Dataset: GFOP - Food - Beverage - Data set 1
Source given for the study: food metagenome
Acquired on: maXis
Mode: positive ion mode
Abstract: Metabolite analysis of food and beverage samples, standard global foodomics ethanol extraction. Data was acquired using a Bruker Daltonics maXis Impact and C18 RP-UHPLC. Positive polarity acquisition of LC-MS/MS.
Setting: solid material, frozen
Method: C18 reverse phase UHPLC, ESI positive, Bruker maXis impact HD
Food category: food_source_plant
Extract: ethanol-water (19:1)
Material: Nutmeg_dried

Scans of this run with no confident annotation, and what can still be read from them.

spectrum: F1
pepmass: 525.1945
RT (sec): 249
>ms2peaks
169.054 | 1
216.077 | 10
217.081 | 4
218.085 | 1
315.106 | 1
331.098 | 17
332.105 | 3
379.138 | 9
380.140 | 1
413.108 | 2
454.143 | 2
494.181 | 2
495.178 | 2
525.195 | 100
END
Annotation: The ion is C23H34NaO12+. This ion alone may not settle the call.

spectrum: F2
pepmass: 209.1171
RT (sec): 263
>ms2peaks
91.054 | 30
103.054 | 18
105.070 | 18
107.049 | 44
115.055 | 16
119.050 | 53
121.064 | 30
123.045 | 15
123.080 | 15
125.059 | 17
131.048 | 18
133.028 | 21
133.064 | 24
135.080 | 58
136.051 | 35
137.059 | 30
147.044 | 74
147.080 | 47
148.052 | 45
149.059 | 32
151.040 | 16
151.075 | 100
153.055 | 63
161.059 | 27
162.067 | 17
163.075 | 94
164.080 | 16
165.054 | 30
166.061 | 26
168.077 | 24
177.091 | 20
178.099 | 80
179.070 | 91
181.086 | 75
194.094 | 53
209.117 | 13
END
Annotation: Likely formula C12H16O3 ([M+H]+, ion C12H17O3+).
Assigned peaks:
- m/z 209.117 C12H17O3+ (precursor)
- m/z 194.094 C11H14O3+•
- m/z 181.086 C10H13O3+
- m/z 179.070 C10H11O3+
- m/z 178.099 C11H14O2+•
- m/z 177.091 C11H13O2+
- m/z 165.054 C9H9O3+
- m/z 163.075 C10H11O2+
- m/z 162.067 C10H10O2+•
- m/z 161.059 C10H9O2+
- m/z 153.055 C8H9O3+
- m/z 151.075 C9H11O2+
- m/z 151.040 C8H7O3+
- m/z 148.052 C9H8O2+•
- m/z 147.080 C10H11O+
- m/z 147.044 C9H7O2+
- m/z 137.059 C8H9O2+
- m/z 136.051 C8H8O2+•
- m/z 135.080 C9H11O+
- m/z 133.064 C9H9O+
- m/z 131.048 C9H7O+
- m/z 125.059 C7H9O2+
- m/z 123.080 C8H11O+
- m/z 123.045 C7H7O2+
- m/z 121.064 C8H9O+
- m/z 119.050 C8H7O+
- m/z 115.055 C9H7+
- m/z 107.049 C7H7O+
- m/z 105.070 C8H9+
- m/z 103.054 C8H7+
- m/z 91.054 C7H7+
Ranked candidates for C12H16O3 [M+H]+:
- Isoelemicin, CC=Cc1cc(OC)c(OC)c(OC)c1 0.25
- alpha-Asarone, CC=Cc1cc(OC)c(OC)cc1OC 0.17
- other 0.58

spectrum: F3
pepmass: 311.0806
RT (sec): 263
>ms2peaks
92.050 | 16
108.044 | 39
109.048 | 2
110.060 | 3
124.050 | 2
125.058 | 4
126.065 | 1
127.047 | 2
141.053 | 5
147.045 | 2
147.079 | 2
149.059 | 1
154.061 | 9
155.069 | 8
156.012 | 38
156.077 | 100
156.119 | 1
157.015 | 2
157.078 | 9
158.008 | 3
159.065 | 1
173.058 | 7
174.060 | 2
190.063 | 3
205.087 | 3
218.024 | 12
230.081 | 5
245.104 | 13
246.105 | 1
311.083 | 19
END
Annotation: [M+H]+ of C12H14N4O4S, probably Sulfadimethoxine, COc1cc(NS(=O)(=O)c2ccc(N)cc2)nc(OC)n1. Likely class: Benzene and substituted derivatives.
Assigned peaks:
- m/z 311.083 C12H15N4O4S+ (precursor)
- m/z 245.104 C12H13N4O2+
- m/z 156.077 C6H10N3O2+ (*Nc1cc(OC)nc(OC)n1)
- m/z 156.012 C6H6NO2S+ (*S(=O)(=O)c1ccc(N)cc1)
- m/z 154.061 C6H8N3O2+ (*Nc1cc(OC)nc(OC)n1)
- m/z 108.044 C6H6NO+
- m/z 92.050 C6H6N+ (*c1ccc(N)cc1)
Ranked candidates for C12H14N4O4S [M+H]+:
- Sulfadimethoxine, COc1cc(NS(=O)(=O)c2ccc(N)cc2)nc(OC)n1 0.78
- sulphamoprine, COc1cc(OC)nc(NS(=O)(=O)c2ccc(N)cc2)n1 0.09
- Sulfadoxine, COc1ncnc(NS(=O)(=O)c2ccc(N)cc2)c1OC 0.05
- other 0.08

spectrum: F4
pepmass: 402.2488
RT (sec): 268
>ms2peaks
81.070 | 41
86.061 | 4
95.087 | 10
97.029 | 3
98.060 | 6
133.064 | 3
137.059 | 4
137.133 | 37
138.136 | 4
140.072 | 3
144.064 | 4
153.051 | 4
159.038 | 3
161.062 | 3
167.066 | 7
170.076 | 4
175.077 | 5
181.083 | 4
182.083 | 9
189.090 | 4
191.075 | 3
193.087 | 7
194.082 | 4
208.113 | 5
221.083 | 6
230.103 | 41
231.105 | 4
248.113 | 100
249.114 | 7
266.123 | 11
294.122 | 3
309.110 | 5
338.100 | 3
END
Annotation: Ion formula probably C20H36NO7+.
Assigned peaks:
- m/z 266.123 C10H20NO7+
- m/z 248.113 C10H18NO6+
- m/z 208.113 C15H14N+
- m/z 194.082 C10H12NO3+
- m/z 137.133 C10H17+
- m/z 98.060 C5H8NO+
- m/z 81.070 C6H9+

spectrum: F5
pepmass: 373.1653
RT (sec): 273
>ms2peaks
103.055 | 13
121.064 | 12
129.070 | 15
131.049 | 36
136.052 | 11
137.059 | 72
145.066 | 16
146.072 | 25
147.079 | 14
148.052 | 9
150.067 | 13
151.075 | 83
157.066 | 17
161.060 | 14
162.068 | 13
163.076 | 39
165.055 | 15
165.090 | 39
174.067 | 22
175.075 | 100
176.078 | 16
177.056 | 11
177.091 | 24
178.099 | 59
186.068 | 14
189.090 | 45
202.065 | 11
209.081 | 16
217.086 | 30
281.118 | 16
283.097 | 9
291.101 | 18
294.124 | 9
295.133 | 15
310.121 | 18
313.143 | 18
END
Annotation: Likely formula C21H24O6 ([M+H]+, ion C21H25O6+).
Assigned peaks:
- m/z 313.143 C19H21O4+
- m/z 295.133 C19H19O3+
- m/z 291.101 C19H15O3+
- m/z 283.097 C17H15O4+
- m/z 281.118 C18H17O3+
- m/z 217.086 C13H13O3+
- m/z 209.081 C11H13O4+
- m/z 189.090 C12H13O2+
- m/z 186.068 C12H10O2+•
- m/z 178.099 C11H14O2+•
- m/z 177.091 C11H13O2+
- m/z 175.075 C11H11O2+
- m/z 174.067 C11H10O2+•
- m/z 165.090 C10H13O2+
- m/z 165.055 C9H9O3+
- m/z 163.076 C10H11O2+
- m/z 162.068 C10H10O2+•
- m/z 161.060 C10H9O2+
- m/z 157.066 C11H9O+
- m/z 151.075 C9H11O2+
- m/z 150.067 C9H10O2+•
- m/z 146.072 C10H10O+•
- m/z 137.059 C8H9O2+
- m/z 136.052 C8H8O2+•
- m/z 131.049 C9H7O+
- m/z 129.070 C10H9+
- m/z 121.064 C8H9O+

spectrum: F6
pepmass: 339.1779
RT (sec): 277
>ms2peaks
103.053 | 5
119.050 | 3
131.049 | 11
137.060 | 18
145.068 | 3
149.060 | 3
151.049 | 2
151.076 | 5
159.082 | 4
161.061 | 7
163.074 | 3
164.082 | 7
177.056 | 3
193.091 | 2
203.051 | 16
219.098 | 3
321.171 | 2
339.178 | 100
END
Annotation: Ion formula probably C16H28NaO6+. This scan alone may not settle the call.

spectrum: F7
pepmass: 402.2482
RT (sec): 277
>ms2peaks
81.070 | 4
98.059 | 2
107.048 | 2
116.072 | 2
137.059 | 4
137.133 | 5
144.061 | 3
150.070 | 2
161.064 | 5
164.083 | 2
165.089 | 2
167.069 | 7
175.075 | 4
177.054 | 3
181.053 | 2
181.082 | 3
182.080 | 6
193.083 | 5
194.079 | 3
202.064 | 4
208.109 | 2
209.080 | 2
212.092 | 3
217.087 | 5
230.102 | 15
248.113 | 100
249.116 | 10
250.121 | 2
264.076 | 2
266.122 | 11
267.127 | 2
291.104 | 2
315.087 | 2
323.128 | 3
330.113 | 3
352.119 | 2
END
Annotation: Ion formula probably C20H36NO7+.
Assigned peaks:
- m/z 248.113 C10H18NO6+
- m/z 230.102 C10H16NO5+
- m/z 217.087 C13H13O3+
- m/z 182.080 C9H12NO3+
- m/z 175.075 C11H11O2+
- m/z 167.069 C9H11O3+
- m/z 137.133 C10H17+
- m/z 137.059 C8H9O2+
- m/z 81.070 C6H9+

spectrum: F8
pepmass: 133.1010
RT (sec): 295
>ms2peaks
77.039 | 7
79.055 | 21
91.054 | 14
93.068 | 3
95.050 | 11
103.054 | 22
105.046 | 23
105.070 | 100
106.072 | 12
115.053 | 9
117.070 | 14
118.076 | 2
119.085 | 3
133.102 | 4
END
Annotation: The ion is C10H13+. This scan alone may not settle the call.
Assigned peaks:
- m/z 133.102 C10H13+ (precursor)
- m/z 117.070 C9H9+
- m/z 105.070 C8H9+
- m/z 103.054 C8H7+
- m/z 91.054 C7H7+
- m/z 79.055 C6H7+
- m/z 77.039 C6H5+

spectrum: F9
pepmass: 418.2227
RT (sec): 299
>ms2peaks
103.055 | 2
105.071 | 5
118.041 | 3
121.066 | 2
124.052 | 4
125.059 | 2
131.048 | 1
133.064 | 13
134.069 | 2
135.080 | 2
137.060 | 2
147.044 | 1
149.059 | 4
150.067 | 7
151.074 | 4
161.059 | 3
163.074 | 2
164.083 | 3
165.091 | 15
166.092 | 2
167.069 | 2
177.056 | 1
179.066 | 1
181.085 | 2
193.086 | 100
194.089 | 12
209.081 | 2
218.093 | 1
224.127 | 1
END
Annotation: Likely formula C23H28O6 ([M+NH4]+, ion C23H32NO6+).
Assigned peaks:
- m/z 193.086 C11H13O3+
- m/z 165.091 C10H13O2+
- m/z 133.064 C9H9O+
- m/z 105.071 C8H9+
Ranked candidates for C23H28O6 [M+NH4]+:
- C=CCc1cc(OC)c(OC(C)C(OC(C)=O)c2ccc(OC)cc2)c(OC)c1 (in silico) 0.04
- C=CCc1cc(OC)c(OC(C)=Cc2cc(OC)c(OC)c(OC)c2)c(OC)c1 (in silico) 0.04
- C=CCc1cc(OC)c(OC(C)Cc2ccc(OC(C)=O)c(OC)c2)c(OC)c1 (in silico) 0.03
- other 0.89

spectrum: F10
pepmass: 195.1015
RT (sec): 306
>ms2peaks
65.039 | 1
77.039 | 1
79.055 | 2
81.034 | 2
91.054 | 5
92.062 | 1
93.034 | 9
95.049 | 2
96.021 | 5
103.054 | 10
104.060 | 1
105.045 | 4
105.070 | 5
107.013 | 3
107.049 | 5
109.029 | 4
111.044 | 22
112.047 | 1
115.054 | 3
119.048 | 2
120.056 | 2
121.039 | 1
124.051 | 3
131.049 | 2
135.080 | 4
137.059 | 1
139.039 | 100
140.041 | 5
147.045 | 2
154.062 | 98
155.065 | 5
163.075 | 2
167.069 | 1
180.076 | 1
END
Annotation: The ion is C11H15O3+. Likely class: Phenols.
Assigned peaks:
- m/z 154.062 C8H10O3+•
- m/z 139.039 C7H7O3+
- m/z 111.044 C6H7O2+
- m/z 109.029 C6H5O2+
- m/z 107.049 C7H7O+
- m/z 105.070 C8H9+
- m/z 103.054 C8H7+
- m/z 93.034 C6H5O+
- m/z 91.054 C7H7+

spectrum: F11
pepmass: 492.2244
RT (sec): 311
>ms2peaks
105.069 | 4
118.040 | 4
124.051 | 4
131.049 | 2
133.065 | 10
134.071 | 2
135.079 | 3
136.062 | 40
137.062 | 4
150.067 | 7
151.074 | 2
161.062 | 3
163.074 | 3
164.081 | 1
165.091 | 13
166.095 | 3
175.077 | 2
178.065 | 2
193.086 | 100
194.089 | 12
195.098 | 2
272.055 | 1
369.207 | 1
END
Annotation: Low-mass fragments fit 165.091 C10H13O2+, 136.062 C5H6N5+. Commonly read as 136.062 (protonated adenine), though other structures fit.

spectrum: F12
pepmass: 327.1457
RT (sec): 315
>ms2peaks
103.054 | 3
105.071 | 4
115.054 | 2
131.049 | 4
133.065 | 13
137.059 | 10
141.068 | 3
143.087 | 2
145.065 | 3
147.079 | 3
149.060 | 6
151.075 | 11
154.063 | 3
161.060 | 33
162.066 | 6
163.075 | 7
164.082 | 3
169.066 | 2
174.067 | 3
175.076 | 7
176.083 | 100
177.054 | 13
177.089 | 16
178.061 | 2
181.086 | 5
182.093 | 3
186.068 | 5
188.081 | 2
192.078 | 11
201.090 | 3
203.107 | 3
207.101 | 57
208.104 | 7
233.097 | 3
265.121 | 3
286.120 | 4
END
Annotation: Reads as calcium adduct ion (CaC13H28O5Na+).

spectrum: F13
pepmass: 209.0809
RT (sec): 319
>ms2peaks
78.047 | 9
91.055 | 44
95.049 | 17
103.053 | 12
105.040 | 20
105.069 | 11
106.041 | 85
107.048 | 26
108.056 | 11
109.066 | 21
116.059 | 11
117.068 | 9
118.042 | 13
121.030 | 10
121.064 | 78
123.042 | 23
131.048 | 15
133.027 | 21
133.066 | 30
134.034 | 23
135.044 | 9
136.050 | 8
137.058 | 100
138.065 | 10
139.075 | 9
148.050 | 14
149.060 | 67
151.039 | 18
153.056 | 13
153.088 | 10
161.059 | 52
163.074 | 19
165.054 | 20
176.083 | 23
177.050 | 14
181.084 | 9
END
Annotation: The ion is C11H13O4+.
Assigned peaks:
- m/z 165.054 C9H9O3+
- m/z 161.059 C10H9O2+
- m/z 151.039 C8H7O3+
- m/z 149.060 C9H9O2+
- m/z 139.075 C8H11O2+
- m/z 135.044 C8H7O2+
- m/z 133.027 C8H5O2+
- m/z 121.064 C8H9O+
- m/z 106.041 C7H6O+•
- m/z 105.069 C8H9+
- m/z 95.049 C6H7O+
- m/z 91.055 C7H7+

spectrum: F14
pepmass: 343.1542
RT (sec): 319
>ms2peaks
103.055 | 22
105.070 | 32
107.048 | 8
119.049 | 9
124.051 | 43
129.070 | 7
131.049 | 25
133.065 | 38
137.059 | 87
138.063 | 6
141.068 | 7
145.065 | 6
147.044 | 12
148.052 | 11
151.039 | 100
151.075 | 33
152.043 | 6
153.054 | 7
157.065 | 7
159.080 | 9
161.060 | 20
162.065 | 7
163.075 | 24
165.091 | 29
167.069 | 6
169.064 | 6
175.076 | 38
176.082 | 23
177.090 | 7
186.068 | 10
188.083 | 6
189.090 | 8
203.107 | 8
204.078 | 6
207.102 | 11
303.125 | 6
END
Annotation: Likely formula C20H22O5 ([M+H]+, ion C20H23O5+).
Assigned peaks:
- m/z 207.102 C12H15O3+
- m/z 203.107 C13H15O2+
- m/z 177.090 C11H13O2+
- m/z 176.082 C11H12O2+•
- m/z 175.076 C11H11O2+
- m/z 169.064 C12H9O+
- m/z 167.069 C9H11O3+
- m/z 165.091 C10H13O2+
- m/z 163.075 C10H11O2+
- m/z 161.060 C10H9O2+
- m/z 159.080 C11H11O+
- m/z 157.065 C11H9O+
- m/z 153.054 C8H9O3+
- m/z 151.075 C9H11O2+
- m/z 151.039 C8H7O3+
- m/z 148.052 C9H8O2+•
- m/z 147.044 C9H7O2+
- m/z 145.065 C10H9O+
- m/z 137.059 C8H9O2+
- m/z 133.065 C9H9O+
- m/z 131.049 C9H7O+
- m/z 129.070 C10H9+
- m/z 124.051 C7H8O2+•
- m/z 119.049 C8H7O+
- m/z 107.048 C7H7O+
- m/z 105.070 C8H9+
- m/z 103.055 C8H7+

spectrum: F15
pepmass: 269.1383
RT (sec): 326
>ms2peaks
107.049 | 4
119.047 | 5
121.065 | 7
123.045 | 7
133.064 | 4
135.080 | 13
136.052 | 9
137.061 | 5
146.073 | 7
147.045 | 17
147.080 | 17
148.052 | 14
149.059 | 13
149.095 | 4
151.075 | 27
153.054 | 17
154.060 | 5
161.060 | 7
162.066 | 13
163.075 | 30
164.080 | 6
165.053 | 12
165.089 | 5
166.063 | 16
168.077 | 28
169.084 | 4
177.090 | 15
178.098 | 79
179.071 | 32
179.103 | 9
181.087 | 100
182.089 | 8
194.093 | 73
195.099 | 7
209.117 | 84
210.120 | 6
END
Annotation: [M+H]+ of C14H20O5; best candidate, uncertain: 3-(3,4,5-trimethoxyphenyl)propyl acetate, COc1cc(CCCOC(C)=O)cc(OC)c1OC.
Assigned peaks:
- m/z 209.117 C12H17O3+
- m/z 194.093 C11H14O3+•
- m/z 181.087 C10H13O3+
- m/z 179.071 C10H11O3+
- m/z 178.098 C11H14O2+•
- m/z 168.077 C9H12O3+•
- m/z 166.063 C9H10O3+•
- m/z 163.075 C10H11O2+
- m/z 153.054 C8H9O3+
- m/z 151.075 C9H11O2+
- m/z 149.059 C9H9O2+
- m/z 148.052 C9H8O2+•
- m/z 147.080 C10H11O+
- m/z 147.045 C9H7O2+
- m/z 135.080 C9H11O+
- m/z 133.064 C9H9O+
- m/z 123.045 C7H7O2+
- m/z 121.065 C8H9O+
Ranked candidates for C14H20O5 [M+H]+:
- 3-(3,4,5-trimethoxyphenyl)propyl acetate, COc1cc(CCCOC(C)=O)cc(OC)c1OC 0.60
- CCC(OC(C)=O)c1cc(OC)c(OC)c(OC)c1 0.03
- other 0.37

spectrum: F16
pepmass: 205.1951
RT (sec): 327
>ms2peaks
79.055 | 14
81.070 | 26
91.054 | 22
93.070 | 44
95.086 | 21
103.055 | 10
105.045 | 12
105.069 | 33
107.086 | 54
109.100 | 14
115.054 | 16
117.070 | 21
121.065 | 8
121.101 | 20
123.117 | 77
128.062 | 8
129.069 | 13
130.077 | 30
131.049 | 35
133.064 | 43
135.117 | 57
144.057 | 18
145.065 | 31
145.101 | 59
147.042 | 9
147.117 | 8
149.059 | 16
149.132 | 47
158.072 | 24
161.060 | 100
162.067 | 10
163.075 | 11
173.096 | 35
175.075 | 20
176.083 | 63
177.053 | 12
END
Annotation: The ion is C15H25+. Much of the strong signal is not assigned to this ion.
